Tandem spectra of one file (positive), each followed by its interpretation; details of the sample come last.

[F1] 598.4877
83.0860 : 3; 85.1016 : 16 C6H13+; 87.0445 : 5 C4H7O2+; 89.0601 : 100; 90.0634 : 5; 97.1015 : 5 C7H13+; 117.0911 : 5 C6H13O2+; 133.0858 : 60; 134.0891 : 4; 177.1118 : 20; 221.1379 : 4; 299.2938 : 4; 371.2269 : 9 C16H35O9+; 581.4614 : 6 C31H65O9+ loss of NH3
ID: Tentatively CCCCCCCCCCCCCCCOCCOCCOCCOCCOCCOCCOCCOCCO or a related isomer (C31H64O9, [M+NH4]+). (p = 0.68). Elutes at 347 s.
Ranked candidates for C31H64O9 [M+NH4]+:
- CCCCCCCCCCCCCCCOCCOCCOCCOCCOCCOCCOCCOCCO: 0.68
- not listed: 0.32

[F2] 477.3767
89.0601 : 5; 98.9845 : 66; 283.2627 : 100 C18H35O2+; 284.2661 : 24; 297.2783 : 8 C19H37O2+; 309.2782 : 7; 310.2816 : 4
ID: Tentatively CCCCCCCCCCCCCCCC(=O)OCCOCCOCCOCCOCCO or a related isomer (C26H52O7, [M+H]+). Class: Fatty Acyls. (p = 0.65). Elutes at 348 s.
Ranked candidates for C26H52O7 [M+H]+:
- CCCCCCCCCCCCCCCC(=O)OCCOCCOCCOCCOCCO: 0.65
- not listed: 0.35

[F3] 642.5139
83.0860 : 4; 85.1017 : 17 C6H13+; 87.0445 : 6 C4H7O2+; 89.0601 : 100 C4H9O2+; 90.0634 : 5; 97.1015 : 5 C7H13+; 117.0911 : 7 C6H13O2+; 133.0859 : 51; 134.0892 : 4; 177.1119 : 16 C8H17O4+; 299.2938 : 4; 625.4875 : 4
ID: Tentatively CCCCCCCCCCCCCCCOCCOCCOCCOCCOCCOCCOCCOCCOCCO or a related isomer (C33H68O10, [M+NH4]+). Class: Organooxygen compounds. (p = 0.52). Elutes at 348 s.
Ranked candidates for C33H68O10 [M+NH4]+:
- CCCCCCCCCCCCCCCOCCOCCOCCOCCOCCOCCOCCOCCOCCO: 0.52
- not listed: 0.48

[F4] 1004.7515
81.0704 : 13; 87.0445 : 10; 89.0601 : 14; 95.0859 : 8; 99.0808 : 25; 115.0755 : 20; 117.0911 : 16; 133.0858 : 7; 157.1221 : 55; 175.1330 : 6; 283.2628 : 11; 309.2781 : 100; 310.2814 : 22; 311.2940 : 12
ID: Fragments with one fitting formula: 117.0911 C6H13O2+, 115.0755 C6H11O2+, 99.0808 C6H11O+, 95.0859 C7H11+, 89.0601 C4H9O2+, 87.0445 C4H7O2+, 81.0704 C6H9+. No confident formula. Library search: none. Elutes at 349 s.

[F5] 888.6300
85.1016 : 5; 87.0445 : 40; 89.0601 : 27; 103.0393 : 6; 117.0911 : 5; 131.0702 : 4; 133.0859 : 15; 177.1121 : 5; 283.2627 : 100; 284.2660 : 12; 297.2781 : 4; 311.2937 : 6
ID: Fragments with one fitting formula: 117.0911 C6H13O2+, 103.0393 C4H7O3+, 89.0601 C4H9O2+, 87.0445 C4H7O2+. No confident formula. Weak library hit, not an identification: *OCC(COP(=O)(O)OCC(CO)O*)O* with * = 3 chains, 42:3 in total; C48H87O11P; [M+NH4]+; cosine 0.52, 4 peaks. Elutes at 350 s.

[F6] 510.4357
83.0860 : 4 C6H11+; 85.1017 : 16 C6H13+; 89.0602 : 100; 90.0634 : 4; 97.1015 : 5 C7H13+; 133.0859 : 54; 134.0891 : 4; 177.1119 : 18; 283.1747 : 17 C12H27O7+; 299.2940 : 6; 493.4093 : 15 C27H57O7+ loss of NH3; 494.4130 : 6
ID: Tentatively CCCCCCCCCCCCCCCOCCOCCOCCOCCOCCOCCO or a related isomer (C27H56O7, [M+NH4]+). Class: Organooxygen compounds. (p = 0.51). Elutes at 350 s.
Ranked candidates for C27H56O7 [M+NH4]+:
- CCCCCCCCCCCCCCCOCCOCCOCCOCCOCCOCCO: 0.51
- not listed: 0.49

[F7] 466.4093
83.0860 : 3; 85.1016 : 17 C6H13+; 89.0601 : 100; 90.0634 : 4; 97.1015 : 4 C7H13+; 133.0859 : 57; 134.0892 : 4; 151.0963 : 5 C6H15O4+; 177.1119 : 11; 239.1485 : 26 C10H23O6+; 240.1520 : 3; 299.2938 : 3; 449.3831 : 21 C25H53O6+ loss of NH3; 450.3864 : 8
ID: Tentatively CCCCCCCCCCCCCCCOCCOCCOCCOCCOCCO or a related isomer (C25H52O6, [M+NH4]+). Class: Organooxygen compounds. (p = 0.54). Elutes at 350 s.
Ranked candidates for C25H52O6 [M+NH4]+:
- CCCCCCCCCCCCCCCOCCOCCOCCOCCOCCO: 0.54
- not listed: 0.46

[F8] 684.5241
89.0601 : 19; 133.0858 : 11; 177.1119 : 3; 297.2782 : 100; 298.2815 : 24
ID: Fragments with one fitting formula: 89.0601 C4H9O2+. Formula candidates: C35H74NO11+, score 0.40. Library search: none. Elutes at 350 s.

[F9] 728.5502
89.0601 : 16 C4H9O2+; 133.0858 : 11; 297.2782 : 100 C19H37O2+; 298.2815 : 23
ID: Ion C37H78NO12+, likely [M+NH4]+ of C37H74O12; structure open. (p = 0.87). Elutes at 351 s.
Ranked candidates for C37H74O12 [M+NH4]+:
- CCCCCCCCCCCCCCCCC(=O)OCCOCCOCCOCCOCCOCCOCCOCCOCCOCCO (in silico): 0.19
- not listed: 0.81

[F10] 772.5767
89.0602 : 19 C4H9O2+; 133.0859 : 12; 177.1120 : 3; 283.2626 : 5 C18H35O2+; 297.2783 : 100 C19H37O2+; 298.2816 : 23
ID: Ion C39H82NO13+, likely [M+NH4]+ of C39H78O13; structure open. (p = 0.83). Elutes at 351 s.
Ranked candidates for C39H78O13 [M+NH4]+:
- CCCCCCCCCCCCCCCCC(=O)OCCOCCOCCOCCOCCOCCOCCOCCOCCOCCOCCO (in silico): 0.19
- not listed: 0.81

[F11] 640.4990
89.0601 : 15 C4H9O2+; 133.0858 : 9; 297.2782 : 100 C19H37O2+; 298.2815 : 24
ID: Ion C33H70NO10+, likely [M+NH4]+ of C33H66O10; structure open. Class: Fatty Acyls. (p = 0.90). Elutes at 351 s.
Ranked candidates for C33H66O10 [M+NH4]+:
- CCCCCCCCCCCCCCCCC(=O)OCCOCCOCCOCCOCCOCCOCCOCCO (in silico): 0.20
- not listed: 0.80

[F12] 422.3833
85.1016 : 15 C6H13+; 89.0602 : 100; 90.0634 : 5; 97.1015 : 4; 107.0705 : 8 C4H11O3+; 133.0859 : 44; 134.0893 : 3; 151.0963 : 7 C6H15O4+; 177.1120 : 10; 195.1225 : 41 C8H19O5+; 196.1258 : 4; 405.3572 : 24 C23H49O5+ loss of NH3; 406.3604 : 8
ID: Tentatively 2-[2-[2-(2-pentadecoxyethoxy)ethoxy]ethoxy]ethanol, CCCCCCCCCCCCCCCOCCOCCOCCOCCO or a related isomer (C23H48O5, [M+NH4]+). Class: Organooxygen compounds. (p = 0.53). Elutes at 351 s.
Ranked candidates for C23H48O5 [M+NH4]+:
- 2-[2-[2-(2-pentadecoxyethoxy)ethoxy]ethoxy]ethanol, CCCCCCCCCCCCCCCOCCOCCOCCOCCO: 0.53
- not listed: 0.47

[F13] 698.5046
85.1017 : 6 C6H13+; 87.0445 : 7 C4H7O2+; 89.0602 : 25 C4H9O2+; 103.0757 : 5 C5H11O2+; 117.0912 : 3; 133.0859 : 15; 177.1120 : 5 C8H17O4+; 283.2628 : 100 C18H35O2+; 284.2661 : 21; 297.2784 : 9 C19H37O2+; 310.2815 : 3; 311.2936 : 8 C20H39O2+; 698.5048 : 3 precursor
ID: Tentative composition C35H72NO12+. (p = 0.70). Elutes at 351 s.
Ranked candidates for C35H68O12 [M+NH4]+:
- CCCCCCCCCCCCCCCC(=O)OCCOCCOCCOCCOCCOCCOCCOCCOCCC(=O)O: 0.48
- CCCCCCCCCCCCCCCC(=O)OCCOCCOCCOCCOCCOCCOCCOCCOCC(=O)OC: 0.09
- not listed: 0.43

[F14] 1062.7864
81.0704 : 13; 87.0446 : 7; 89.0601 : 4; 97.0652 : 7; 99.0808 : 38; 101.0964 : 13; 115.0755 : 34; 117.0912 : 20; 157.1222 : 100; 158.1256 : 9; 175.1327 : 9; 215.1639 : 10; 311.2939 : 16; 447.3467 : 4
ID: Fragments with one fitting formula: 117.0912 C6H13O2+, 115.0755 C6H11O2+, 101.0964 C6H13O+, 99.0808 C6H11O+, 97.0652 C6H9O+, 87.0446 C4H7O2+, 81.0704 C6H9+. No confident formula. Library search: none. Elutes at 352 s.

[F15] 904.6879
85.1017 : 35 C6H13+; 87.0445 : 50 C4H7O2+; 89.0602 : 100 C4H9O2+; 97.1016 : 11 C7H13+; 115.1119 : 19 C7H15O+; 117.0911 : 39 C6H13O2+; 133.0859 : 35; 173.1534 : 31 C10H21O2+; 177.1119 : 15 C8H17O4+; 257.2473 : 10 C16H33O2+; 283.2626 : 10 C18H35O2+; 297.2783 : 27 C19H37O2+; 311.2938 : 26 C20H39O2+; 312.2972 : 10
ID: Ion C46H98NO15+, likely [M+NH4]+ of C46H94O15; structure open. (p = 0.73). Elutes at 352 s.

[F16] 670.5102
85.1016 : 8 C6H13+; 87.0445 : 6 C4H7O2+; 89.0602 : 37 C4H9O2+; 133.0859 : 14; 177.1119 : 6 C8H17O4+; 257.2471 : 4 C16H33O2+; 283.2627 : 100 C18H35O2+; 284.2661 : 23
ID: [M+NH4]+ of C34H68O11; probably CCCCCCCCCCCCCCCC(=O)OCCOCCOCCOCCOCCOCCOCCOCCOCCO or a near isomer. Class: Fatty Acyls. (p = 0.73). Elutes at 352 s.
Ranked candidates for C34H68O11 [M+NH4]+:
- CCCCCCCCCCCCCCCC(=O)OCCOCCOCCOCCOCCOCCOCCOCCOCCO: 0.73
- not listed: 0.27

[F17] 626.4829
85.1016 : 9 C6H13+; 87.0445 : 5 C4H7O2+; 89.0601 : 27 C4H9O2+; 97.1015 : 3; 117.0911 : 4; 133.0858 : 15; 177.1119 : 4 C8H17O4+; 283.2627 : 100 C18H35O2+; 284.2661 : 24
ID: [M+NH4]+ of C32H64O10; probably CCCCCCCCCCCCCCCC(=O)OCCOCCOCCOCCOCCOCCOCCOCCO or a near isomer. Class: Fatty Acyls. (p = 0.77). Elutes at 352 s.
Ranked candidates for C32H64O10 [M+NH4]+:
- CCCCCCCCCCCCCCCC(=O)OCCOCCOCCOCCOCCOCCOCCOCCO: 0.77
- not listed: 0.23

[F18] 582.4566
85.1016 : 6 C6H13+; 87.0445 : 5 C4H7O2+; 89.0602 : 29 C4H9O2+; 103.0393 : 4; 133.0859 : 15; 177.1120 : 5 C8H17O4+; 283.2627 : 100 C18H35O2+; 284.2661 : 24; 311.2938 : 5 C20H39O2+; 312.2972 : 7
ID: Tentatively CCCCCCCCCCCCCCCC(=O)OCCOCCOCCOCCOCCOCCOCCO or a related isomer (C30H60O9, [M+NH4]+). (p = 0.64). Elutes at 353 s.
Ranked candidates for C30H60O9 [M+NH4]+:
- CCCCCCCCCCCCCCCC(=O)OCCOCCOCCOCCOCCOCCOCCO: 0.64
- not listed: 0.36

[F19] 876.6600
83.0860 : 4 C6H11+; 85.1017 : 15 C6H13+; 87.0445 : 18 C4H7O2+; 89.0602 : 100 C4H9O2+; 90.0635 : 4; 97.1015 : 7 C7H13+; 117.0912 : 13 C6H13O2+; 131.0703 : 5 C6H11O3+; 133.0859 : 54; 177.1119 : 20 C8H17O4+; 283.2625 : 6 C18H35O2+; 311.2941 : 17 C20H39O2+; 312.2974 : 11; 313.3063 : 5
ID: Tentatively CCCCCCCCCCCCCCCCOCCOCCOCCOCCOCCOCCOCCOCCOCCOCCOCCOCCOCCOCCO or a related isomer (C44H90O15, [M+NH4]+). (p = 0.52). Elutes at 353 s.
Ranked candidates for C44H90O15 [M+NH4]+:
- CCCCCCCCCCCCCCCCOCCOCCOCCOCCOCCOCCOCCOCCOCCOCCOCCOCCOCCOCCO: 0.43
- not listed: 0.57

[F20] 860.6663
83.0861 : 9 C6H11+; 85.1017 : 34 C6H13+; 87.0445 : 36 C4H7O2+; 89.0602 : 100 C4H9O2+; 97.1015 : 11 C7H13+; 117.0912 : 34 C6H13O2+; 133.0859 : 39; 177.1119 : 16 C8H17O4+; 257.2473 : 12 C16H33O2+; 283.2630 : 10 C18H35O2+; 297.2783 : 27 C19H37O2+; 301.2734 : 10 C18H37O3+; 311.2940 : 15 C20H39O2+; 312.2975 : 10
ID: Tentatively CCCCCCCCCCCCCCCCCCOCCOCCOCCOCCOCCOCCOCCOCCOCCOCCOCCOCCOCCO or a related isomer (C44H90O14, [M+NH4]+). (p = 0.52). Elutes at 354 s.

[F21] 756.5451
87.0445 : 5 C4H7O2+; 89.0601 : 6 C4H9O2+; 103.0393 : 20 C4H7O3+; 133.0859 : 4; 283.2627 : 5 C18H35O2+; 311.2939 : 100 C20H39O2+; 312.2971 : 24
ID: [M+NH4]+ of C38H74O13; probably CCCCCCCCCCCCCCCCCC(=O)OCCOCCOCCOCCOCCOCCOCCOCCOCCOCC(=O)O or a near isomer. Class: Carboxylic acids and derivatives. (p = 0.74). Elutes at 354 s.
Ranked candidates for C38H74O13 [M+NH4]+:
- CCCCCCCCCCCCCCCCCC(=O)OCCOCCOCCOCCOCCOCCOCCOCCOCCOCC(=O)O: 0.74
- not listed: 0.26

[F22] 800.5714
87.0445 : 5 C4H7O2+; 89.0602 : 7 C4H9O2+; 103.0393 : 23 C4H7O3+; 133.0858 : 5; 283.2626 : 5 C18H35O2+; 311.2939 : 100 C20H39O2+; 312.2972 : 23
ID: [M+NH4]+ of C40H78O14; probably CCCCCCCCCCCCCCCCCC(=O)OCCOCCOCCOCCOCCOCCOCCOCCOCCOCCOCC(=O)O or a near isomer. Class: Carboxylic acids and derivatives. (p = 0.74). Elutes at 354 s.
Ranked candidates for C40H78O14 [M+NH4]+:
- CCCCCCCCCCCCCCCCCC(=O)OCCOCCOCCOCCOCCOCCOCCOCCOCCOCCOCC(=O)O: 0.74
- not listed: 0.26

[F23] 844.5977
87.0445 : 6 C4H7O2+; 89.0602 : 8 C4H9O2+; 103.0393 : 22 C4H7O3+; 133.0859 : 5; 283.2629 : 5 C18H35O2+; 311.2940 : 100 C20H39O2+; 312.2973 : 22
ID: Tentatively CCCCCCCCCCCCCCCCCC(=O)OCCOCCOCCOCCOCCOCCOCCOCCOCCOCCOCCOCC(=O)O or a related isomer (C42H82O15, [M+NH4]+). (p = 0.69). Elutes at 354 s.
Ranked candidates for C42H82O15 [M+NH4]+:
- CCCCCCCCCCCCCCCCCC(=O)OCCOCCOCCOCCOCCOCCOCCOCCOCCOCCOCCOCC(=O)O: 0.69
- not listed: 0.31

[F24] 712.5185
87.0445 : 4; 89.0601 : 5 C4H9O2+; 103.0393 : 17 C4H7O3+; 133.0858 : 3; 283.2626 : 6 C18H35O2+; 311.2939 : 100 C20H39O2+; 312.2971 : 23
ID: [M+NH4]+ of C36H70O12; probably CCCCCCCCCCCCCCCCCC(=O)OCCOCCOCCOCCOCCOCCOCCOCCOCC(=O)O or a near isomer. Class: Carboxylic acids and derivatives. (p = 0.73). Elutes at 355 s.
Ranked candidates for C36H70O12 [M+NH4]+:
- CCCCCCCCCCCCCCCCCC(=O)OCCOCCOCCOCCOCCOCCOCCOCCOCC(=O)O: 0.73
- not listed: 0.27

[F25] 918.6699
87.0445 : 3; 89.0601 : 22 C4H9O2+; 133.0858 : 14; 177.1119 : 4; 311.2939 : 100 C20H39O2+; 312.2971 : 23
ID: [M+NH4]+ of C46H92O16; probably CCCCCCCCCCCCCCCCCC(=O)OCCOCCOCCOCCOCCOCCOCCOCCOCCOCCOCCOCCOCCOCCO or a near isomer. (p = 0.70). Elutes at 355 s.
Ranked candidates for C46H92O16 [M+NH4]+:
- CCCCCCCCCCCCCCCCCC(=O)OCCOCCOCCOCCOCCOCCOCCOCCOCCOCCOCCOCCOCCOCCO: 0.70
- not listed: 0.30

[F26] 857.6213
87.0444 : 3; 89.0601 : 20 C4H9O2+; 133.0858 : 12; 311.2938 : 100 C20H39O2+; 312.2971 : 27
ID: Tentative composition C44H89O15+. (p = 0.73). Elutes at 356 s.

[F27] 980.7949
283.2625 : 100 C18H35O2+; 284.2658 : 20; 311.2937 : 95 C20H39O2+; 312.2970 : 21; 980.7959 : 4 precursor
ID: Tentatively CCCCCCCCCCCCCCCCCC(=O)OCCOCCOCCOCCOCCOCCOCCOCCOCCOCCOC(=O)CCCCCCCCCCCCCCC or a related isomer (C54H106O13, [M+NH4]+). Class: Glycerolipids. (p = 0.60). Elutes at 356 s.
Ranked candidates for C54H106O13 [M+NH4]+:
- CCCCCCCCCCCCCCCCCC(=O)OCCOCCOCCOCCOCCOCCOCCOCCOCCOCCOC(=O)CCCCCCCCCCCCCCC: 0.60
- not listed: 0.40

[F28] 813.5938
89.0601 : 18 C4H9O2+; 133.0858 : 11; 311.2939 : 100 C20H39O2+; 312.2971 : 26
ID: Tentatively CCCCCCCCCCCCCCCCCC(=O)OCCOCCOCCOCCOCCOCCOCCOCCOCCOCCOCCOCCO or a related isomer (C42H84O14, [M+H]+). Class: Fatty Acyls. (p = 0.68). Elutes at 356 s.
Ranked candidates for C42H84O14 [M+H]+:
- CCCCCCCCCCCCCCCCCC(=O)OCCOCCOCCOCCOCCOCCOCCOCCOCCOCCOCCOCCO: 0.68
- not listed: 0.32

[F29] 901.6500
87.0445 : 3; 89.0601 : 21 C4H9O2+; 133.0858 : 12; 177.1118 : 3; 311.2939 : 100 C20H39O2+; 312.2972 : 28
ID: Tentative composition C46H93O16+. (p = 0.62). Elutes at 357 s.
Ranked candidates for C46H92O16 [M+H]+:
- CCCCCCCCCCCCCCCCCC(=O)OCCOCCOCCOCCOCCOCCOCCOCCOCCOCCOCCOCCOCCOCCO: 0.49
- not listed: 0.51

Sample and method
Sample origin: Homo sapiens
Mass spectrometer: Q Exactive
Study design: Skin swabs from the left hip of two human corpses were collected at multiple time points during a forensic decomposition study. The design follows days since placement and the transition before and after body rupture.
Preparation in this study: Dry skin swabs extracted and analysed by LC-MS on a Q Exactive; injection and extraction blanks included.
Clinical group: post rupture
Material: skin swab, left hip (dry swab)
Time: 18 days since placement
Data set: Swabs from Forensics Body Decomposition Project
